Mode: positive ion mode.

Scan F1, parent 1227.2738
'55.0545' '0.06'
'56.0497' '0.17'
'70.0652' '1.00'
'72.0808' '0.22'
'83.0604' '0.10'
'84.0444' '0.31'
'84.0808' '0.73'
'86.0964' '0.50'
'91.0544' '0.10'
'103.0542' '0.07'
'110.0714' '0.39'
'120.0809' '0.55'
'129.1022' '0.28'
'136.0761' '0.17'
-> Fragments with one fitting formula: 136.0761 C8H10NO+, 129.1022 C6H13N2O+, 120.0809 C8H10N+, 110.0714 C5H8N3+, 103.0542 C8H7+, 91.0544 C7H7+, 86.0964 C5H12N+, 84.0808 C5H10N+, 84.0444 C4H6NO+, 83.0604 C4H7N2+, 72.0808 C4H10N+, 70.0652 C4H8N+, 56.0497 C3H6N+, 55.0545 C4H7+. Commonly read as 136.0761 (tyrosine immonium), 120.0809 (phenylalanine immonium), 110.0714 (histidine immonium), though other structures fit. No confident formula. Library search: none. Observed at 299 s.

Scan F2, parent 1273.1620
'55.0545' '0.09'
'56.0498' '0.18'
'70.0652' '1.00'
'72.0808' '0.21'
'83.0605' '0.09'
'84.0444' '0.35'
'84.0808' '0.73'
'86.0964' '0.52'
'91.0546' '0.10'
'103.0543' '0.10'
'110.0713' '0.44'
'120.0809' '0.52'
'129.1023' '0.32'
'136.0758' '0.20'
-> Fragments with one fitting formula: 136.0758 C8H10NO+, 129.1023 C6H13N2O+, 120.0809 C8H10N+, 110.0713 C5H8N3+, 103.0543 C8H7+, 91.0546 C7H7+, 86.0964 C5H12N+, 84.0808 C5H10N+, 84.0444 C4H6NO+, 83.0605 C4H7N2+, 72.0808 C4H10N+, 70.0652 C4H8N+, 56.0498 C3H6N+, 55.0545 C4H7+. Commonly read as 136.0758 (tyrosine immonium), 120.0809 (phenylalanine immonium), 110.0713 (histidine immonium), though other structures fit. No confident formula. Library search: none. Observed at 301 s.

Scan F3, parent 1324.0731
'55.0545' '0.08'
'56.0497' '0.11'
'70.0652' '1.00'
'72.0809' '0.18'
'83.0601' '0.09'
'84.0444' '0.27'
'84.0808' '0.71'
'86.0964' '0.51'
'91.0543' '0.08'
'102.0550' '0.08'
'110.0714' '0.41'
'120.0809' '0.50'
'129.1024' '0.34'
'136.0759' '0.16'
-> Fragments with one fitting formula: 136.0759 C8H10NO+, 129.1024 C6H13N2O+, 120.0809 C8H10N+, 110.0714 C5H8N3+, 102.0550 C4H8NO2+, 91.0543 C7H7+, 86.0964 C5H12N+, 84.0808 C5H10N+, 84.0444 C4H6NO+, 83.0601 C4H7N2+, 72.0809 C4H10N+, 70.0652 C4H8N+, 56.0497 C3H6N+, 55.0545 C4H7+. Commonly read as 136.0759 (tyrosine immonium), 120.0809 (phenylalanine immonium), 110.0714 (histidine immonium), though other structures fit. No confident formula. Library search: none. Observed at 300 s.

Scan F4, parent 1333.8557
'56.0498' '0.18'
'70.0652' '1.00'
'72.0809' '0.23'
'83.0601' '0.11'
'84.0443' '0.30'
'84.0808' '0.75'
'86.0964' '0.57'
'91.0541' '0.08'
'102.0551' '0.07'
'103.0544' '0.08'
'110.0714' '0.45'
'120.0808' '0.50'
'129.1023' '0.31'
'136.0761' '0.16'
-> Fragments with one fitting formula: 136.0761 C8H10NO+, 129.1023 C6H13N2O+, 120.0808 C8H10N+, 110.0714 C5H8N3+, 103.0544 C8H7+, 102.0551 C4H8NO2+, 91.0541 C7H7+, 86.0964 C5H12N+, 84.0808 C5H10N+, 84.0443 C4H6NO+, 83.0601 C4H7N2+, 72.0809 C4H10N+, 70.0652 C4H8N+, 56.0498 C3H6N+. Commonly read as 136.0761 (tyrosine immonium), 120.0808 (phenylalanine immonium), 110.0714 (histidine immonium), though other structures fit. No confident formula. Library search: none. Observed at 300 s.

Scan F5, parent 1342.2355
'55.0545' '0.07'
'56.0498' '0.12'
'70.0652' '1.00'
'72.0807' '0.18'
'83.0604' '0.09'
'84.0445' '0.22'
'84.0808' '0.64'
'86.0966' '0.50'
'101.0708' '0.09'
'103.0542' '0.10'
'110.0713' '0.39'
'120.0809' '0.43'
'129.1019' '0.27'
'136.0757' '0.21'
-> Fragments with one fitting formula: 136.0757 C8H10NO+, 129.1019 C6H13N2O+, 120.0809 C8H10N+, 110.0713 C5H8N3+, 103.0542 C8H7+, 101.0708 C4H9N2O+, 86.0966 C5H12N+, 84.0808 C5H10N+, 84.0445 C4H6NO+, 83.0604 C4H7N2+, 72.0807 C4H10N+, 70.0652 C4H8N+, 56.0498 C3H6N+, 55.0545 C4H7+. Commonly read as 136.0757 (tyrosine immonium), 120.0809 (phenylalanine immonium), 110.0713 (histidine immonium), though other structures fit. No confident formula. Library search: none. Observed at 298 s.

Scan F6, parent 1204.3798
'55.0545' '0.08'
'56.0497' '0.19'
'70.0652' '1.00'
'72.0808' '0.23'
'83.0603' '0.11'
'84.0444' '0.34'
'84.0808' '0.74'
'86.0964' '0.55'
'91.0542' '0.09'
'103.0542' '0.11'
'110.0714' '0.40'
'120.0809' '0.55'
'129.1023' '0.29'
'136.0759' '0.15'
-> Fragments with one fitting formula: 136.0759 C8H10NO+, 129.1023 C6H13N2O+, 120.0809 C8H10N+, 110.0714 C5H8N3+, 103.0542 C8H7+, 91.0542 C7H7+, 86.0964 C5H12N+, 84.0808 C5H10N+, 84.0444 C4H6NO+, 83.0603 C4H7N2+, 72.0808 C4H10N+, 70.0652 C4H8N+, 56.0497 C3H6N+, 55.0545 C4H7+. Commonly read as 136.0759 (tyrosine immonium), 120.0809 (phenylalanine immonium), 110.0714 (histidine immonium), though other structures fit. No confident formula. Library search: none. Observed at 299 s.

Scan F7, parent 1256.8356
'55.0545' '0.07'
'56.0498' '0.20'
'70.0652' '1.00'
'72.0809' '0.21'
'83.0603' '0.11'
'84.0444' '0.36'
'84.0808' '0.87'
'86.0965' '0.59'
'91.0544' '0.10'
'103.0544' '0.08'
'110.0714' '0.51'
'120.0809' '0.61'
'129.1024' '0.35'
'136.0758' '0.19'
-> Fragments with one fitting formula: 136.0758 C8H10NO+, 129.1024 C6H13N2O+, 120.0809 C8H10N+, 110.0714 C5H8N3+, 103.0544 C8H7+, 91.0544 C7H7+, 86.0965 C5H12N+, 84.0808 C5H10N+, 84.0444 C4H6NO+, 83.0603 C4H7N2+, 72.0809 C4H10N+, 70.0652 C4H8N+, 56.0498 C3H6N+, 55.0545 C4H7+. Commonly read as 136.0758 (tyrosine immonium), 120.0809 (phenylalanine immonium), 110.0714 (histidine immonium), though other structures fit. No confident formula. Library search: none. Observed at 300 s.

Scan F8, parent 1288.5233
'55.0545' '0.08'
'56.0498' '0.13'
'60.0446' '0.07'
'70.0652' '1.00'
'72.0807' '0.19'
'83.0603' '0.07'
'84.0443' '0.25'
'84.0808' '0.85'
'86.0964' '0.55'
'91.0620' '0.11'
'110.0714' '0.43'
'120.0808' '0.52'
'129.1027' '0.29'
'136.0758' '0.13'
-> Fragments with one fitting formula: 136.0758 C8H10NO+, 129.1027 C6H13N2O+, 120.0808 C8H10N+, 110.0714 C5H8N3+, 86.0964 C5H12N+, 84.0808 C5H10N+, 84.0443 C4H6NO+, 83.0603 C4H7N2+, 72.0807 C4H10N+, 70.0652 C4H8N+, 60.0446 C2H6NO+, 56.0498 C3H6N+, 55.0545 C4H7+. Commonly read as 120.0808 (phenylalanine immonium), 110.0714 (histidine immonium), 86.0964 (leucine or isoleucine immonium), though other structures fit. No confident formula. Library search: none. Observed at 300 s.

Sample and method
Sample origin: Mus musculus
Instrument: Q Exactive
Study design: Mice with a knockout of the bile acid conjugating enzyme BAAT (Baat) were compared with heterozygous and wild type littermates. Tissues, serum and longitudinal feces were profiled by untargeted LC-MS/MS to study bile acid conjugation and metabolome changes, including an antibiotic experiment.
Extract: 70% methanol
Material: blood serum
Title: BAAT knockout mouse metabolome
Accession: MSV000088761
